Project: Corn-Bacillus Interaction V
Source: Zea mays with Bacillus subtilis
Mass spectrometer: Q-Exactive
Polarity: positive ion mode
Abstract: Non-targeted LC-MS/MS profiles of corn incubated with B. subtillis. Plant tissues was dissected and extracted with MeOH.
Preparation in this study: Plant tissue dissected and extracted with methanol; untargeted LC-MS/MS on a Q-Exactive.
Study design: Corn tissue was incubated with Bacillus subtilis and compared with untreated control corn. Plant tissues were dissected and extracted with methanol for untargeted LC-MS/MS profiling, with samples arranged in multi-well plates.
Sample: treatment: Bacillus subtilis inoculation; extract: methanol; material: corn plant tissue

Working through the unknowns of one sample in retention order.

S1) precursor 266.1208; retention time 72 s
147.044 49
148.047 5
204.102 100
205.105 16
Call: C14H20NO2S+; most likely C14H20NO2S as [M]+. No structure assigned. (p = 0.87).
Possible structures for C14H20NO2S [M]+ (probability): C[S+](C)CCCNC(=O)C=Cc1ccc(O)cc1 (in silico), p=24%; other, p=76%
Peak assignments: 204.102 = C12H14NO2+ (C2H6S lost); 147.044 = C9H7O2+ (C5H13NS lost)

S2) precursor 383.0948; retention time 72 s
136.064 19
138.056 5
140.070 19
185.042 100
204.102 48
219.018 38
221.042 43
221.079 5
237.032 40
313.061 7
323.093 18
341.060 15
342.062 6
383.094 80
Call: [M+Na]+ of C15H20O10; probably Benzoic acid + 1O, 2MeO, O-Hex, COc1cc(C(=O)OC2OC(CO)C(O)C(O)C2O)cc(OC)c1O or a near isomer.

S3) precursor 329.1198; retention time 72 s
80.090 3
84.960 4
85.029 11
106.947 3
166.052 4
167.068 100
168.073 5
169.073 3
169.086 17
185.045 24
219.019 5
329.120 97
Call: C13H22NaO8+; most likely C13H22O8 as [M+Na]+. No structure assigned. (p = 0.72).
Peak assignments: 329.120 = C13H22NaO8+ (precursor); 185.045 = C8H9O5+ (C5H13NaO3 lost); 169.086 = C9H13O3+ (C4H9NaO5 lost); 167.068 = C7H12NaO3+ (C6H10O5 lost); 85.029 = C4H5O2+

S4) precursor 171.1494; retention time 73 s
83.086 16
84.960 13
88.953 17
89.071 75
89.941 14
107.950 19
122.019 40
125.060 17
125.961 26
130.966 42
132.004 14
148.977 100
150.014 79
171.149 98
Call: Ion formula probably C9H19N2O+. This scan alone may not settle the call. Some main peaks are unassigned, so the spectrum may be mixed.

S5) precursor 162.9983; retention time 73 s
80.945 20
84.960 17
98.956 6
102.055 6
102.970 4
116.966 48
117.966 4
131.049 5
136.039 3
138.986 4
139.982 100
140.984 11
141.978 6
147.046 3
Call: Likely inorganic or metal-containing ion. (p = 0.80)

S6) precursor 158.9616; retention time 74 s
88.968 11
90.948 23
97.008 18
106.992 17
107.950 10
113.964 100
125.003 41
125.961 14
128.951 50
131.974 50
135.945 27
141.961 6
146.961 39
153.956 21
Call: Likely inorganic or metal-containing ion. (p = 0.80)

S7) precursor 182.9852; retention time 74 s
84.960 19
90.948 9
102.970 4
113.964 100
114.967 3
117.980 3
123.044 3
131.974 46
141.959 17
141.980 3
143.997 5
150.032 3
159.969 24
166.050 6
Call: Likely inorganic or metal-containing ion. (p = 0.80)

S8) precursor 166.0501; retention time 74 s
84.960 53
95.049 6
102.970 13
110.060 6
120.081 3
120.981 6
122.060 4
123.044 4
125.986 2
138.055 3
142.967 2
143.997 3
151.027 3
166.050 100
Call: Likely calcium adduct ion: CaC2H12N3O3+. (p = 0.59)

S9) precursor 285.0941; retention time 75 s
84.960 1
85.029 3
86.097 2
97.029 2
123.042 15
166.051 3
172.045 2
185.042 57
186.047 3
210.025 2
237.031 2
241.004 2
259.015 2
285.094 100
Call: Ion formula probably C11H18NaO7+. (p = 0.60).
Possible structures for C11H18O7 [M+Na]+ (probability): CC(C)=CC(=O)OC1OC(CO)C(O)C(O)C1O, p=12%; CC=C(C)C(=O)OC1OC(CO)C(O)C(O)C1O (in silico), p=5%; other, p=83%
Peak assignments: 285.094 = C11H18NaO7+ (precursor); 185.042 = C6H10NaO5+ (C5H8O2 lost); 123.042 = C5H8NaO2+ (C6H10O5 lost); 97.029 = C5H5O2+ (C6H13NaO5 lost); 85.029 = C4H5O2+

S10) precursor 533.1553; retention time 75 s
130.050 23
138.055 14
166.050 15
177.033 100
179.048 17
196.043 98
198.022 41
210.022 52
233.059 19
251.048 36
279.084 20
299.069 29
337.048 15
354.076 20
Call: C20H29N4O11S+; most likely C20H28N4O11S as [M+H]+. No structure assigned. Likely class: Carboxylic acids and derivatives. (p = 0.81).
Peak assignments: 337.048 = C14H13N2O6S+ (C6H16N2O5 lost); 299.069 = C12H15N2O5S+; 279.084 = C18H15OS+; 210.022 = C9H8NO3S+; 198.022 = C8H8NO3S+; 196.043 = C9H10NO2S+; 166.050 = C8H8NO3+; 138.055 = C7H8NO2+; 130.050 = C5H8NO3+

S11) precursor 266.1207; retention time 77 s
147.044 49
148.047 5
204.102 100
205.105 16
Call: C14H20NO2S+; most likely C14H20NO2S as [M]+. No structure assigned. (p = 0.87).
Possible structures for C14H20NO2S [M]+ (probability): C[S+](C)CCCNC(=O)C=Cc1ccc(O)cc1 (in silico), p=24%; other, p=76%
Peak assignments: 204.102 = C12H14NO2+ (C2H6S lost); 147.044 = C9H7O2+ (C5H13NS lost)

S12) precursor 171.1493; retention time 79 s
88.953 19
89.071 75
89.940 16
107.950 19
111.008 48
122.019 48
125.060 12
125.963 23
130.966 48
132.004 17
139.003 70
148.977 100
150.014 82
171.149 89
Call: Ion formula probably C9H19N2O+. This scan alone may not settle the call. Some main peaks are unassigned, so the spectrum may be mixed.

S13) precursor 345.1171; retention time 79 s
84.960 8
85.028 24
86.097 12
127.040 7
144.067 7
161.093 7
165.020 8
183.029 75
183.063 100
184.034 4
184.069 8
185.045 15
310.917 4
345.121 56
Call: Low-mass fragments fit 86.097 C5H12N+, 85.028 C4H5O2+.

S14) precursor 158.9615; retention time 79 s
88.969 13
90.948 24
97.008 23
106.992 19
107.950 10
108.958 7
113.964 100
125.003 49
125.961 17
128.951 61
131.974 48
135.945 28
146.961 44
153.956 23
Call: Likely inorganic or metal-containing ion. (p = 0.80)

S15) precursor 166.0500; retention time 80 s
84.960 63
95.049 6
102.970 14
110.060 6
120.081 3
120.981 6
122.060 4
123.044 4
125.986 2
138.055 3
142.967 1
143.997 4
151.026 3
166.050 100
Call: Likely calcium adduct ion: CaC2H12N3O3+. (p = 0.59)

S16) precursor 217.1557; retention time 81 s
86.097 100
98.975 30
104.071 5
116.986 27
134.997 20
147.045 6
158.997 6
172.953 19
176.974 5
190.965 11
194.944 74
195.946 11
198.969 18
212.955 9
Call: C10H21N2O3+; most likely C10H20N2O3 as [M+H]+. No structure assigned. Some main peaks are unassigned, so the spectrum may be mixed.

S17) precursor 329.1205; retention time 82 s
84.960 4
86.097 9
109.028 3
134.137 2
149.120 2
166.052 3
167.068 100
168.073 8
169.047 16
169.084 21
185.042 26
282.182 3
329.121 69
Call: C13H22NaO8+; most likely C13H22O8 as [M+Na]+. No structure assigned. (p = 0.73).
Peak assignments: 329.121 = C13H22NaO8+ (precursor); 185.042 = C6H10NaO5+ (C7H12O3 lost); 169.084 = C7H14NaO3+ (C6H8O5 lost); 169.047 = C6H10NaO4+ (C7H12O4 lost); 167.068 = C7H12NaO3+ (C6H10O5 lost)

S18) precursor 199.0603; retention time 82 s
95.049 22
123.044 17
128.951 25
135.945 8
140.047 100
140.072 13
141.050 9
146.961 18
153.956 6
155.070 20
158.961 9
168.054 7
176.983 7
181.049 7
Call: Tentatively Syringic acid, COc1cc(C(=O)O)cc(OC)c1O or a related isomer (C9H10O5, [M+H]+). Likely class: Benzene and substituted derivatives. (p = 0.55).
Possible structures for C9H10O5 [M+H]+ (probability): Syringic acid, COc1cc(C(=O)O)cc(OC)c1O, p=42%; 3-Hydroxy-4,5-dimethoxybenzoic acid, COc1cc(C(=O)O)cc(O)c1OC, p=18%; other, p=40%
Peak assignments: 181.049 = C9H9O4+ (H2O lost); 155.070 = C8H11O3+ (CO2 lost); 140.047 = C7H8O3+•; 123.044 = C7H7O2+ (C2H4O3 lost); 95.049 = C6H7O+ (C3H4O4 lost)

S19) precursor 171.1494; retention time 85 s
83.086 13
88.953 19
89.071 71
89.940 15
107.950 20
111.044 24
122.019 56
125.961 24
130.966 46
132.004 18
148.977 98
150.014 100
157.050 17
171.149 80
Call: Ion formula probably C9H19N2O+. This scan alone may not settle the call. Some main peaks are unassigned, so the spectrum may be mixed.

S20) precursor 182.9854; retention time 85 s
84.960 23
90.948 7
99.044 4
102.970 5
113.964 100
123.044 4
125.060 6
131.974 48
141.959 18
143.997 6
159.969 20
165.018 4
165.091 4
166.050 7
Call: Likely inorganic or metal-containing ion. (p = 0.80)

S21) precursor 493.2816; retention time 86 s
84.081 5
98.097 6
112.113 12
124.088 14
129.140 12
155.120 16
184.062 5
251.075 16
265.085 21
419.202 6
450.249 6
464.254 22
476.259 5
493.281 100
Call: Tentatively O=C1C2c3cc(ccc3OC2c2ccc(O)cc2)C2CC(O)=NCCCN1CCCCNCCCN2 or a related isomer (C28H36N4O4, [M+H]+). This scan alone may not settle the call. (p = 0.51).
Possible structures for C28H36N4O4 [M+H]+ (probability): O=C1C2c3cc(ccc3OC2c2ccc(O)cc2)C2CC(O)=NCCCN1CCCCNCCCN2, p=38%; O=C1CC2NCCCNCCCCN(CCCN1)C(=O)C1c3c(cccc32)OC1c1ccc(O)cc1, p=11%; O=C1CC2NCCCNCCCCN(CCCN1)C(=O)C=Cc1ccc(O)c(c1)Oc1ccc2cc1, p=5%; other, p=46%
Peak assignments: 493.281 = C28H37N4O4+ (precursor); 464.254 = C27H34N3O4+ (CH3N lost); 265.085 = C17H13O3+; 112.113 = C7H14N+; 98.097 = C6H12N+; 84.081 = C5H10N+

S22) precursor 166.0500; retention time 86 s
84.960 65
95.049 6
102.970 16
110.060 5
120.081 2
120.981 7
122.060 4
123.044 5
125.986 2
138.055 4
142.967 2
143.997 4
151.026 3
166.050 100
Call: Likely calcium adduct ion: CaC2H12N3O3+. (p = 0.59)

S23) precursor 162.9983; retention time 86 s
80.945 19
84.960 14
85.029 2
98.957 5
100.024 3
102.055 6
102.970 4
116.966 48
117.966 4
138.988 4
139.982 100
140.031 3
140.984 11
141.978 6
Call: Likely inorganic or metal-containing ion. (p = 0.80)

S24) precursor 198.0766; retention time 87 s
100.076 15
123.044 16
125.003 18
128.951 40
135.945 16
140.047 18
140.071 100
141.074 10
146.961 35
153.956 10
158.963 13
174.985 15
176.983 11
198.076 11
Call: Ion formula probably C9H12NO4+. This scan alone may not settle the call.

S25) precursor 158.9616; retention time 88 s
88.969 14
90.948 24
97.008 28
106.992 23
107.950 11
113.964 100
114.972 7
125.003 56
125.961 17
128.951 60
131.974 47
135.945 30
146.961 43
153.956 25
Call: Likely inorganic or metal-containing ion. (p = 0.80)

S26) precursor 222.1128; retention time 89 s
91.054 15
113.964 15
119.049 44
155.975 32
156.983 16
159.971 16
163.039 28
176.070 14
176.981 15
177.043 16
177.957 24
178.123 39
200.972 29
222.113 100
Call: The ion is C12H16NO3+.

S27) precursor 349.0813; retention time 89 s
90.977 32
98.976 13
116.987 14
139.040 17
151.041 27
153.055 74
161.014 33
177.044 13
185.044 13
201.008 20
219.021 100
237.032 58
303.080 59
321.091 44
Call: Likely metal adduct ion. (p = 0.55)

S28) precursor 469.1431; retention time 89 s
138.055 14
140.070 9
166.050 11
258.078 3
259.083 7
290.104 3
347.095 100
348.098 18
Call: Formula candidates: C24H25N2O6S+, score 0.38. Low-mass fragments fit 138.055 C7H8NO2+.

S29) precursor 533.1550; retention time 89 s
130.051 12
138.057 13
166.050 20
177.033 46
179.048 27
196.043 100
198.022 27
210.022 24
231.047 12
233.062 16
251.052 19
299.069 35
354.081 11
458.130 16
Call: C20H29N4O11S+; most likely C20H28N4O11S as [M+H]+. No structure assigned. Likely class: Carboxylic acids and derivatives. (p = 0.79).
Peak assignments: 299.069 = C12H15N2O5S+; 210.022 = C9H8NO3S+; 198.022 = C8H8NO3S+; 196.043 = C9H10NO2S+; 166.050 = C8H8NO3+
